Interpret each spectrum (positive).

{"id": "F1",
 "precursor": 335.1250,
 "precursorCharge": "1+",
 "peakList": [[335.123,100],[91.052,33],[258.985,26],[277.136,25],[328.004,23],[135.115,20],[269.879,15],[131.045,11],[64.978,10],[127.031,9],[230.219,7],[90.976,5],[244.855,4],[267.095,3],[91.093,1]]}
Ion formula probably C19H20NaO4+. This scan alone may not settle the call. Retention 76.1 min.

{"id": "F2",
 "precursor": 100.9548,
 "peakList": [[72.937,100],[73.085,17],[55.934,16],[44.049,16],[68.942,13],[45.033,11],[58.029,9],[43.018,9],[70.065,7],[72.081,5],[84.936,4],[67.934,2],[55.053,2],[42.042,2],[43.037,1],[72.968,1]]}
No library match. Formula: undetermined. Precursor loses CH3NO to 55.934. Retention 76.3 min.

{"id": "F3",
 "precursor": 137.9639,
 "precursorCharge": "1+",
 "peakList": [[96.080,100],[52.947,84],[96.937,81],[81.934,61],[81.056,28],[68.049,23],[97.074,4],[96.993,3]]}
Likely inorganic or metal-containing ion. (p = 0.80). Retention 76.7 min.

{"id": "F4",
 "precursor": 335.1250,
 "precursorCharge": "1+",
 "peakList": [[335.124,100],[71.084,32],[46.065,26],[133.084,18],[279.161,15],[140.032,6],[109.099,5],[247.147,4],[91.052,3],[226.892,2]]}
Ion formula probably C19H20NaO4+. Retention 76.7 min.

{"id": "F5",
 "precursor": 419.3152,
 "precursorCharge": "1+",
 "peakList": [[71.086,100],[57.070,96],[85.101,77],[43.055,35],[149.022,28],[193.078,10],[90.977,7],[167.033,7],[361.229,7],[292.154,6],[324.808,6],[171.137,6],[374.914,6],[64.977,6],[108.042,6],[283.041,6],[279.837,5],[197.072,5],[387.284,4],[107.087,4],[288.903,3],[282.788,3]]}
[M+H]+ of C26H42O4; a weak lead is Diisononyl phthalate, CC(C)CCCCCCOC(=O)c1ccccc1C(=O)OCCCCCCC(C)C or something close to it. (p = 0.67). Retention 76.8 min.
Ranked candidates for C26H42O4 [M+H]+: Diisononyl phthalate, CC(C)CCCCCCOC(=O)c1ccccc1C(=O)OCCCCCCC(C)C 67%; Bis(3,5,5-trimethylhexyl) phthalate, CC(CCOC(=O)c1ccccc1C(=O)OCCC(C)CC(C)(C)C)CC(C)(C)C 8%; none of these 25%
Peak formulas, by exact mass: 43.055: C3H7+; 57.070: C4H9+; 71.086: C5H11+; 85.101: C6H13+; 149.022: C8H5O3+; 167.033: C8H7O4+; 171.137: C10H19O2+

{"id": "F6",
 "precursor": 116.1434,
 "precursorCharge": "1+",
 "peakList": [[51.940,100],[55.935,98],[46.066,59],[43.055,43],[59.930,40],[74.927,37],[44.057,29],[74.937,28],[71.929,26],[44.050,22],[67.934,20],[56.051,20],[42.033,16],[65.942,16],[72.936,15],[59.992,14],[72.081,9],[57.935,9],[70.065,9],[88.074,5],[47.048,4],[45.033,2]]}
Ion C7H18N+, likely [M+H]+ of C7H17N; structure open. Some main peaks are unassigned, so the spectrum may be mixed. Retention 76.8 min.

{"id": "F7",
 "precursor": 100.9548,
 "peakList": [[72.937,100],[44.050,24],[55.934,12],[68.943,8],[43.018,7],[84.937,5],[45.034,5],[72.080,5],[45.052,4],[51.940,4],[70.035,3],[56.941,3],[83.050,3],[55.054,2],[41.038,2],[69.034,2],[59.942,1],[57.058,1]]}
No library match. Formula: undetermined. Precursor loses CH3NO to 55.934. Retention 77.0 min.

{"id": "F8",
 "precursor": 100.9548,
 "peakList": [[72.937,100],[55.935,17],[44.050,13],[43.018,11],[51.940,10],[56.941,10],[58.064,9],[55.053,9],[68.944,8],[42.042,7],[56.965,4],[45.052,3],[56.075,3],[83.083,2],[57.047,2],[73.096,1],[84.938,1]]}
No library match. Formula: undetermined. Retention 77.3 min.

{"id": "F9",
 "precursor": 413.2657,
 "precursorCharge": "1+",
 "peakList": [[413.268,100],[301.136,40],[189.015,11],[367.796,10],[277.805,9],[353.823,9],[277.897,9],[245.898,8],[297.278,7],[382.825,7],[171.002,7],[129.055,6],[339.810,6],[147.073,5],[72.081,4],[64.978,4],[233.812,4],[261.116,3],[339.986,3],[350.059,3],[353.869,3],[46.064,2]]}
Composition C24H38NaO4+; not identified further. Retention 77.4 min.

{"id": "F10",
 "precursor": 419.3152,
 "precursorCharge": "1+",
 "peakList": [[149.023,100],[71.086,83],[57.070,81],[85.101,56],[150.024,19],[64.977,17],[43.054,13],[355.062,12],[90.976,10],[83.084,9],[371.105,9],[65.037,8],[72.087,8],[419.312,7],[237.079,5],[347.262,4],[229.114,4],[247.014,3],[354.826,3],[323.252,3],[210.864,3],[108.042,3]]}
Ion formula probably C26H43O4+. The call may need more than this one scan. (p = 0.74). Retention 77.5 min.
Peak formulas, by exact mass: 43.054: C3H7+; 57.070: C4H9+; 71.086: C5H11+; 85.101: C6H13+; 149.023: C8H5O3+; 419.312: C26H43O4+ precursor

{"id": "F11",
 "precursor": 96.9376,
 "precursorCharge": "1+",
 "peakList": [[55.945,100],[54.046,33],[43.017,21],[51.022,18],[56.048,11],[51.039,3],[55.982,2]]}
Likely inorganic or metal-containing ion. (p = 0.80). Retention 77.7 min.

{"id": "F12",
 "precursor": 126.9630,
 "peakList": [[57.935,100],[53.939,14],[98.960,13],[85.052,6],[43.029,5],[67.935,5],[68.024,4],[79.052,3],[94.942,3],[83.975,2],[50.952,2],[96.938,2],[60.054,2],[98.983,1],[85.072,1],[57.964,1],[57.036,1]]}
Likely inorganic or metal-containing ion. (p = 0.80). Retention 77.9 min.

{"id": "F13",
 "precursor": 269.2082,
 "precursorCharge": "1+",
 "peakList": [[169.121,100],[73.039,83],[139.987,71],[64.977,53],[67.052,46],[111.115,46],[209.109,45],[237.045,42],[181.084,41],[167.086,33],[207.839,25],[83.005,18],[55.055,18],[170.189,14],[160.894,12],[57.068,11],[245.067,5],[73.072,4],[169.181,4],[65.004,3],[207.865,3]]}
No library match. Formula: undetermined. By mass alone: 55.055 C4H7+. Retention 77.9 min.

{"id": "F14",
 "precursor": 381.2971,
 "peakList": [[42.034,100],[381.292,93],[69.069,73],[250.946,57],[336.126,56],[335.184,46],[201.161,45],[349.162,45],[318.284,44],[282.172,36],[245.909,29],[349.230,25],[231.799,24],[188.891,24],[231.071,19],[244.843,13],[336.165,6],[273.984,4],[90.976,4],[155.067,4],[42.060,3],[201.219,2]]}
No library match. Formula: undetermined. By mass alone: 69.069 C5H9+, 42.034 C2H4N+. Retention 78.2 min.

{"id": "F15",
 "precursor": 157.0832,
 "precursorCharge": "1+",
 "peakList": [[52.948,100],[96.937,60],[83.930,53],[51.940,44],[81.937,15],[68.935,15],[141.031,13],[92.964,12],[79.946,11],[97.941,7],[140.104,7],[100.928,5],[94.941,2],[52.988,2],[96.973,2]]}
Likely inorganic or metal-containing ion. (p = 0.80). Retention 78.4 min.

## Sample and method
Species: Homo sapiens
MS platform: 6545 Q-TOF LC/MS
Study: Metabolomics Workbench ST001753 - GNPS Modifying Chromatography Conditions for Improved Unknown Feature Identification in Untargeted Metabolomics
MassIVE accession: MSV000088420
